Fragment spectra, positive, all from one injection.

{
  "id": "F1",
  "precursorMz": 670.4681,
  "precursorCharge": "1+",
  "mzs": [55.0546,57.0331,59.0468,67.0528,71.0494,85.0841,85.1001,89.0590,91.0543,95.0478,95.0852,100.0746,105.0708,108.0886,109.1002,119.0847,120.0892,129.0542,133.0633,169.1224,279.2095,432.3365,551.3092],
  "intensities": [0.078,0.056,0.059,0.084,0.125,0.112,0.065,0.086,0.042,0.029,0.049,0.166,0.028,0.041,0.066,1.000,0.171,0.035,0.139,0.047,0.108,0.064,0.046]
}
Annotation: Best ion formula, uncertain: C40H64NO7+. Retention time: 10.0 min.
Annotated peaks: 55.0546 = C4H7+; 57.0331 = C3H5O+; 71.0494 = C4H7O+; 91.0543 = C7H7+; 95.0852 = C7H11+; 100.0746 = C5H10NO+; 109.1002 = C8H13+; 119.0847 = C9H11+; 169.1224 = C10H17O2+; 279.2095 = C21H27+

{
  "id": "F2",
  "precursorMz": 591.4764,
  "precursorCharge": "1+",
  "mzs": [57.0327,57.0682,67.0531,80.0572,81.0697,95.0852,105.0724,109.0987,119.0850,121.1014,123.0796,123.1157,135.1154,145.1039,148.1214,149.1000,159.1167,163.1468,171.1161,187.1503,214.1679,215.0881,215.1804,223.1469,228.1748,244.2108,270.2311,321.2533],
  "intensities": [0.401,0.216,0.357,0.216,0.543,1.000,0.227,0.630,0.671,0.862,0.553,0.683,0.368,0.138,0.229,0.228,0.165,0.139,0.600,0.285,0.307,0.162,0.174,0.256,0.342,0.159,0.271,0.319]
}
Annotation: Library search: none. No formula scored well. Small ions: 171.1161 C13H15+, 159.1167 C12H15+, 121.1014 C9H13+, 119.0850 C9H11+, 95.0852 C7H11+, 81.0697 C6H9+, 57.0327 C3H5O+. Retention time: 10.0 min.

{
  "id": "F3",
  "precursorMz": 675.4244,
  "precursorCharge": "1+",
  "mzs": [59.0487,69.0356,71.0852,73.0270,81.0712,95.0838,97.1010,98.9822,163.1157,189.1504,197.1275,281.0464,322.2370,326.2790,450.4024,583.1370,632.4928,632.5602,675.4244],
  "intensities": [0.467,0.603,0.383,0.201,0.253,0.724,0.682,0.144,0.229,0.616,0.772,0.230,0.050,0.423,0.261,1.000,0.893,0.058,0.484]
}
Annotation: Best ion formula, uncertain: C40H60NaO7+. This ion alone may not settle the call. Retention time: 10.0 min.

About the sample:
Sample origin: Tunicata
Acquired on: 6545 Q-TOF LC/MS
Preparation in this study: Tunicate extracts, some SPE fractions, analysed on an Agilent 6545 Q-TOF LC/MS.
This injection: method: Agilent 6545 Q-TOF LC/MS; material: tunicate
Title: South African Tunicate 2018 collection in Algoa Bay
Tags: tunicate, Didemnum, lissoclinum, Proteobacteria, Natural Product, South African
